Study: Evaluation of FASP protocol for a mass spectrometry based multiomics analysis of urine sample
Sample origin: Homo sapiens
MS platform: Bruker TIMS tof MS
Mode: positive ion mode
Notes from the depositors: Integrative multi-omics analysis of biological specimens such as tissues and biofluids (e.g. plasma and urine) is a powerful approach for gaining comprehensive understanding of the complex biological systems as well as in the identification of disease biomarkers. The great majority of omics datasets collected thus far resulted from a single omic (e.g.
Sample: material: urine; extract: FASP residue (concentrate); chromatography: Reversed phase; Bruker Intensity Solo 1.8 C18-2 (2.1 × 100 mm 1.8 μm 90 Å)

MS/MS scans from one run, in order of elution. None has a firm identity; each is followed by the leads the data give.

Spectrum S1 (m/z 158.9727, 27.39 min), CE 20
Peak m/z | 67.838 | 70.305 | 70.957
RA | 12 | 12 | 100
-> Likely iron adduct ion: FeC4H7O3+. A better scan would help confirm this.

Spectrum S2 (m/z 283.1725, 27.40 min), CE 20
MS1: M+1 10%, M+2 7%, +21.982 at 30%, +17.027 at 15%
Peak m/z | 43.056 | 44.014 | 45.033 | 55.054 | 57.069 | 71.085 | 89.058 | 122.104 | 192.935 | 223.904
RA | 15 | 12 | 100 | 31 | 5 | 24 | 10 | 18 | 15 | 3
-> Small ions: 71.085 C5H11+, 55.054 C4H7+, 45.033 C2H5O+.

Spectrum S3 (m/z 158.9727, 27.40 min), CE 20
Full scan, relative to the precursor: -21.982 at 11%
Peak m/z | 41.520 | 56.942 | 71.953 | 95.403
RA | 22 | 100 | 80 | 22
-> Likely iron adduct ion: FeC4H7O3+. A better scan would help confirm this.

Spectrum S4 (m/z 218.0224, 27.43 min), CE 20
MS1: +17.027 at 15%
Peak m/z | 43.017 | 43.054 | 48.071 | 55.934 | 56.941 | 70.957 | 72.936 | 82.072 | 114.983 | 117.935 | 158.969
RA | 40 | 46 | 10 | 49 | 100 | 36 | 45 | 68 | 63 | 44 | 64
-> Likely inorganic or metal-containing ion.

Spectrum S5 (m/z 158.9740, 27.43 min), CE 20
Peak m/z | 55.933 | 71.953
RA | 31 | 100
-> Likely inorganic or metal-containing ion. A better scan would help confirm this.

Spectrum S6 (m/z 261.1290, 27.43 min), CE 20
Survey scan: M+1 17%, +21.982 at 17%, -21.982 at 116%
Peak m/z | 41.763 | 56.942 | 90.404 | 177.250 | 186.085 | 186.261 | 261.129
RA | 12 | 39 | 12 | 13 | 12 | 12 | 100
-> The ion is C10H22NaO6+. This ion alone may not settle the call.

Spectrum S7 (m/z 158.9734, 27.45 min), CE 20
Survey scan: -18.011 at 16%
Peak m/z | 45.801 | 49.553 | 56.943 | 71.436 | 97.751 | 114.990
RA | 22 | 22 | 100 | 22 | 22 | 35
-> Likely iron adduct ion: FeC4H7O3+. A better scan would help confirm this.

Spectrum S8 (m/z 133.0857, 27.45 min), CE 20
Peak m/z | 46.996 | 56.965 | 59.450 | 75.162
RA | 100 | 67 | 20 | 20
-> Ion formula probably C6H13O3+. A better scan would help confirm this. Some main peaks are unassigned, so the spectrum may be mixed.

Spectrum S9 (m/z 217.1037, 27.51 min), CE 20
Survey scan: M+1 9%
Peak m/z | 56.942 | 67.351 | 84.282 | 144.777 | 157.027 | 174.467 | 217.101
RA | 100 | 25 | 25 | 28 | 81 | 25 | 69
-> Likely inorganic or metal-containing ion. A better scan would help confirm this.

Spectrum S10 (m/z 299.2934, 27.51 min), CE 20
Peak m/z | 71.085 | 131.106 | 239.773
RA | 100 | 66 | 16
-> The ion is C19H39O2+. Likely class: Fatty Acyls. The spectrum may be mixed.
Chance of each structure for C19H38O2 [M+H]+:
  25% pristanate, CC(C)CCCC(C)CCCC(C)CCCC(C)C(=O)O
  19% dodecyl heptanoate, CCCCCCCCCCCCOC(=O)CCCCCC
  16% Methyl stearate, CCCCCCCCCCCCCCCCCC(=O)OC
  8% 10-methylundecyl 5-methylhexanoate, CC(C)CCCCCCCCCOC(=O)CCCC(C)C
  5% dodecyl 5-methylhexanoate, CCCCCCCCCCCCOC(=O)CCCC(C)C
  27% other
Fragment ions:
  131.106 C7H15O2+
  71.085 C5H11+

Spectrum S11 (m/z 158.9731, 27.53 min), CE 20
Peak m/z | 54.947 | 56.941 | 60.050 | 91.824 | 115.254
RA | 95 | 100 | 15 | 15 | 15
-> Likely inorganic or metal-containing ion. A better scan would help confirm this.

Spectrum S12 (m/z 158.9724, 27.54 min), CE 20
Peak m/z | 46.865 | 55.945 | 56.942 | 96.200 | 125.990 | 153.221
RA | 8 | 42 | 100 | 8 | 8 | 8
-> Likely iron adduct ion: FeC4H7O3+. A better scan would help confirm this.

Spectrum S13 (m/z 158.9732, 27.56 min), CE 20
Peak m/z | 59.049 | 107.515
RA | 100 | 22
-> Likely inorganic or metal-containing ion. A better scan would help confirm this.

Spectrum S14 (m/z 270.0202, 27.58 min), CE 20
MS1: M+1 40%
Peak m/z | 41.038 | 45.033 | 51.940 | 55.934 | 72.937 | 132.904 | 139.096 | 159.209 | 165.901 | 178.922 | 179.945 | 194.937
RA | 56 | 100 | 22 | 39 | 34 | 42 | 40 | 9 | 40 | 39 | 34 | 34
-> Likely inorganic or metal-containing ion.

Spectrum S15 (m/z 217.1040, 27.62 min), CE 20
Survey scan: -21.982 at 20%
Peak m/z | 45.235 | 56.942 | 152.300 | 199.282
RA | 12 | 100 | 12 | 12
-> Likely inorganic or metal-containing ion. A better scan would help confirm this.

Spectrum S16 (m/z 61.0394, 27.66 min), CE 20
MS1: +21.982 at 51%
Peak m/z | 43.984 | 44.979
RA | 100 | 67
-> Ion formula probably CH5N2O+. Some main peaks are unassigned, so the spectrum may be mixed.

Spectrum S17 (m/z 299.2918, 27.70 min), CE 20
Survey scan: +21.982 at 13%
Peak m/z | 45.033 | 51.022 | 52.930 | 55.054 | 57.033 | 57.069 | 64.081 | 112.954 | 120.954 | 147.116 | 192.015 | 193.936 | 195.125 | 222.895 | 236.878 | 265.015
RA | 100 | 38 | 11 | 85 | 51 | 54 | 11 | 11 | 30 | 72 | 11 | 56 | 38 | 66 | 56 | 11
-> Ion formula probably C19H39O2+. A better scan would help confirm this.

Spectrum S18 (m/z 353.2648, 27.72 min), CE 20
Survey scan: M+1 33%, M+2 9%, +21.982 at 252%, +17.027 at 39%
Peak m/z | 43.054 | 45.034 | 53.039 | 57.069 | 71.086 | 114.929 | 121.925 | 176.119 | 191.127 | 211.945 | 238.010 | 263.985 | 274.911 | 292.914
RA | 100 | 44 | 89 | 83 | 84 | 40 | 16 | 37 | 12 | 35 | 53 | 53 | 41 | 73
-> Ion formula probably C19H38NaO4+. This ion alone may not settle the call.
Fragment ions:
  191.127 C9H19O4+
  71.086 C5H11+
  57.069 C4H9+
  53.039 C4H5+
  45.034 C2H5O+
  43.054 C3H7+

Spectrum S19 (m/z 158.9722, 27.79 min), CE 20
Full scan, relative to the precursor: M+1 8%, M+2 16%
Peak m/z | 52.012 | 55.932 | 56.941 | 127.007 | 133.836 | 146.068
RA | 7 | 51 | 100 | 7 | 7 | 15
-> Likely inorganic or metal-containing ion.

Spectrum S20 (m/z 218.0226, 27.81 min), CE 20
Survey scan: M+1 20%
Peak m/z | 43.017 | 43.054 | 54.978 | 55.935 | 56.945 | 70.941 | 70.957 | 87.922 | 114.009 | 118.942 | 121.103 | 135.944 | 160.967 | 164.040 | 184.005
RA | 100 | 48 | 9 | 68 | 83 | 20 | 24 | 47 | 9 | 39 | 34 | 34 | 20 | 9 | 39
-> Likely inorganic or metal-containing ion.

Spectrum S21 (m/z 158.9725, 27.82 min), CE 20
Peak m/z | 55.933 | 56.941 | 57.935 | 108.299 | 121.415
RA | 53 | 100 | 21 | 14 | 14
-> Likely iron adduct ion: FeC4H7O3+. A better scan would help confirm this.

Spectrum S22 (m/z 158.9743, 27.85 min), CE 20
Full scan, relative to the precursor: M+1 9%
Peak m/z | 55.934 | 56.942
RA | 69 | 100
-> Likely inorganic or metal-containing ion. A better scan would help confirm this.
